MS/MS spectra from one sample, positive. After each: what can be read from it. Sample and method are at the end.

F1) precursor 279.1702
83.089 3, 86.097 13 (C5H12N+), 91.057 5, 118.971 3, 120.081 100 (C8H10N+), 130.099 4, 132.103 7 (C6H14NO2+), 135.116 4 (C10H15+), 150.113 5 (C6H16NO3+), 159.115 5, 167.084 6 (C13H11+), 171.013 6, 194.126 5, 198.971 3, 201.049 4, 207.019 5, 233.164 4 (C14H21N2O+ (loss of CH2O2)), 243.214 4, 254.955 7, 271.088 6, 274.995 3, 279.172 41 (C15H23N2O3+ (precursor))
Best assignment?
[M+H]+ of C15H22N2O3; a weak lead is Phenylalanylisoleucine, CCC(C)C(NC(=O)C(N)Cc1ccccc1)C(=O)O or something close to it. Observed at 2.5 min.

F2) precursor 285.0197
83.085 2, 87.049 2, 92.050 11 (C6H6N+), 95.087 3, 104.061 3, 108.045 13 (C6H6NO+), 122.030 2, 139.011 3, 149.102 2, 156.012 100 (C6H6NO2S+), 157.011 7, 167.151 3, 228.957 2, 229.770 2, 265.113 4, 266.117 2, 272.175 3, 283.207 2, 285.021 45 (C10H10ClN4O2S+ (precursor))
Identity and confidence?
Tentatively Sulfachloropyridazine, Nc1ccc(S(=O)(=O)Nc2ccc(Cl)nn2)cc1 (C10H9ClN4O2S, [M+H]+). Class: Benzene and substituted derivatives. A better scan would help confirm this. Observed at 2.5 min.
Possible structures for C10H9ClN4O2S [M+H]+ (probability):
Sulfachloropyridazine, Nc1ccc(S(=O)(=O)Nc2ccc(Cl)nn2)cc1: 52%
Sulfaclozine, Nc1ccc(S(=O)(=O)Nc2cncc(Cl)n2)cc1: 31%
sulfachlorpyrazine, Nc1ccc(S(=O)(=O)Nc2cnc(Cl)cn2)cc1: 3%
not listed: 14%

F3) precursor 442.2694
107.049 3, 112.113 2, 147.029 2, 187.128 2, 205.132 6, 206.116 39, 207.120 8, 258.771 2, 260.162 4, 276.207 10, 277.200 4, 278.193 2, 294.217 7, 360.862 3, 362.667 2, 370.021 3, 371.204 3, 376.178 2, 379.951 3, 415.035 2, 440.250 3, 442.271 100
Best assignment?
Best ion formula, uncertain: C25H36N3O4+. A better scan would help confirm this. Observed at 2.6 min.

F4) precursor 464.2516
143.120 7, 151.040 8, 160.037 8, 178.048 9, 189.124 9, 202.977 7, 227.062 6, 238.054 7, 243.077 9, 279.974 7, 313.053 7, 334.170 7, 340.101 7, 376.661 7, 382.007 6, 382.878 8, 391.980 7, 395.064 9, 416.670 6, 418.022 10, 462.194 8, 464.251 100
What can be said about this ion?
Best ion formula, uncertain: C25H35N3NaO4+. This ion alone may not settle the call. Observed at 2.6 min.

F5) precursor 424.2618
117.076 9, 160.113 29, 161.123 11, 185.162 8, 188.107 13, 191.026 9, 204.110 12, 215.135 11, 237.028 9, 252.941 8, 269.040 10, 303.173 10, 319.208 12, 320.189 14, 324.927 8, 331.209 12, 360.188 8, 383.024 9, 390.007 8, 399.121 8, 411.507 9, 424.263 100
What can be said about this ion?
Best ion formula, uncertain: C25H34N3O3+. This ion alone may not settle the call. Observed at 2.6 min.

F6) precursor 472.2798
106.079 5, 164.076 4, 179.073 10, 194.109 7, 198.077 5 (C9H12NO4+), 205.136 6, 206.116 26, 207.113 6 (C11H15N2O2+), 235.144 4 (C13H19N2O2+), 236.126 14 (C8H18N3O5+), 237.132 5, 242.157 4, 250.142 7 (C9H20N3O5+), 277.186 12, 322.134 5, 324.228 4 (C17H30N3O3+), 334.972 5, 379.158 4, 457.814 5, 470.309 5, 470.342 4, 472.282 100 (C26H38N3O5+ (precursor))
What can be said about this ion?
Ion C26H38N3O5+, likely [M+H]+ of C26H37N3O5; structure open. Class: Phenols. A better scan would help confirm this. Observed at 2.6 min.

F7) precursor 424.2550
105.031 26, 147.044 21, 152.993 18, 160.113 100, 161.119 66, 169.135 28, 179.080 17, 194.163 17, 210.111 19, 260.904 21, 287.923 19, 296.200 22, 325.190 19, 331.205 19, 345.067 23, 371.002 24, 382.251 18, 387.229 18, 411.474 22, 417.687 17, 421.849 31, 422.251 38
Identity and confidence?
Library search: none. Formula: undetermined. Low-mass fragments fit 160.113 C11H14N+. Observed at 2.6 min.

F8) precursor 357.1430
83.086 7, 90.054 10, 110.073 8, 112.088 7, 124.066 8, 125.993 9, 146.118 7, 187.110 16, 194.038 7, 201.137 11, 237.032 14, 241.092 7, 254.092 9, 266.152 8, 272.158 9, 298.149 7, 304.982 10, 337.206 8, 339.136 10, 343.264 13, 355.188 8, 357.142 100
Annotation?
Best ion formula, uncertain: C19H21N2O5+. A better scan would help confirm this. Observed at 2.7 min.

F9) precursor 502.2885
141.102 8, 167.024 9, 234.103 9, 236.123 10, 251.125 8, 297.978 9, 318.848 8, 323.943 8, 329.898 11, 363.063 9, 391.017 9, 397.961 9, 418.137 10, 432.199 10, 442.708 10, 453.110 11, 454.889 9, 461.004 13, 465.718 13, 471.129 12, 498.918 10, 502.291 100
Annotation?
Best ion formula, uncertain: C27H40N3O6+. A better scan would help confirm this. Observed at 2.7 min.

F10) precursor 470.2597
84.044 18 (C4H6NO+), 101.072 25 (C4H9N2O+), 197.133 16 (C15H17+), 199.240 8, 209.931 7, 211.111 19, 215.028 7, 242.152 15, 243.136 29 (C11H19N2O4+), 260.159 30 (C11H22N3O4+), 267.137 8 (C18H19O2+), 292.194 7, 311.169 12, 329.879 7, 339.165 100 (C15H23N4O5+), 340.166 14, 435.021 9, 443.120 9, 449.155 10, 453.260 11, 455.238 8, 470.253 18
What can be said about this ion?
Best ion formula, uncertain: C21H36N5O7+. A better scan would help confirm this. Observed at 2.8 min.

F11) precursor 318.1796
86.100 17, 118.061 11 (C3H8N3O2+), 132.079 25, 133.081 11, 144.081 14 (C10H10N+), 150.066 16 (C7H8N3O+), 152.017 9, 159.091 50 (C10H11N2+), 191.974 11, 204.076 8 (C10H10N3O2+), 234.072 8, 244.060 9, 254.992 9, 255.176 11, 273.914 10, 282.931 10, 287.110 12, 294.974 10, 297.170 11, 301.153 100 (C17H21N2O3+ (loss of NH3)), 302.151 18 (C16H20N3O3+ (loss of CH4)), 318.176 40
Which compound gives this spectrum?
Ion C17H24N3O3+, likely [M+H]+ of C17H23N3O3; structure open. Observed at 2.8 min.
Possible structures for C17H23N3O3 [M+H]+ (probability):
tryptophylisoleucine, CCC(C)C(NC(=O)C(N)Cc1c[nH]c2ccccc12)C(=O)O: 30%
CC(C)CC(NC(=O)C(N)Cc1c[nH]c2ccccc12)C(=O)O: 14%
not listed: 56%

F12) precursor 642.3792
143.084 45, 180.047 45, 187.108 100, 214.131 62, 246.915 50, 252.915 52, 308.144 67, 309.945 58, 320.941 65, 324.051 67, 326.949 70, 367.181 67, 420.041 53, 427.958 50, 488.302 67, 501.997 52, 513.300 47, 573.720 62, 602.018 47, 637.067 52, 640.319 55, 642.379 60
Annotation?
Best ion formula, uncertain: C29H52N7O9+. A better scan would help confirm this. Observed at 2.8 min.

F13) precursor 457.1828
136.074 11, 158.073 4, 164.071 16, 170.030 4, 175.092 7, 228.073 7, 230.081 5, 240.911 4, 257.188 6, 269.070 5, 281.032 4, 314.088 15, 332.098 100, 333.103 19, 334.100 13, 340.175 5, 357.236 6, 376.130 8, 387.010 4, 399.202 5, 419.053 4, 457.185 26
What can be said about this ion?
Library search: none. Formula: undetermined. Observed at 2.9 min.

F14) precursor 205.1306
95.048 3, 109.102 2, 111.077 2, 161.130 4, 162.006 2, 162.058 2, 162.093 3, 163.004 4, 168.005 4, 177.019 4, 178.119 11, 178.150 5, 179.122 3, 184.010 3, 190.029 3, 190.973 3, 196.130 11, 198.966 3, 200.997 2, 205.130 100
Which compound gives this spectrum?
Composition C10H18N2NaO+; not identified further. A better scan would help confirm this. Observed at 3.0 min.

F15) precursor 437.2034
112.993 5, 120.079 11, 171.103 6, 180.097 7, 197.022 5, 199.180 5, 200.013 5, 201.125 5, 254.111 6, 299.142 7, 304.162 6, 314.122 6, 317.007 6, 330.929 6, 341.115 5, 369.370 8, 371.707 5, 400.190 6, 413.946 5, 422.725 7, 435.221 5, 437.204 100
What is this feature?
Best ion formula, uncertain: C23H30N2NaO5+. A better scan would help confirm this. Observed at 3.0 min.

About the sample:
Source: Homo sapiens
Mass spectrometer: impact
Study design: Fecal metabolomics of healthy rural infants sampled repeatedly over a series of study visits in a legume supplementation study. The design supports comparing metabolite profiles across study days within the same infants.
Extract: ethanol-water (9:1)
Clinical group: healthy
Material: feces
Time: day 0
Method: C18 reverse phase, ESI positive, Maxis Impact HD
Study: Malawi Legume Study
Tags: Stool, metabolomics
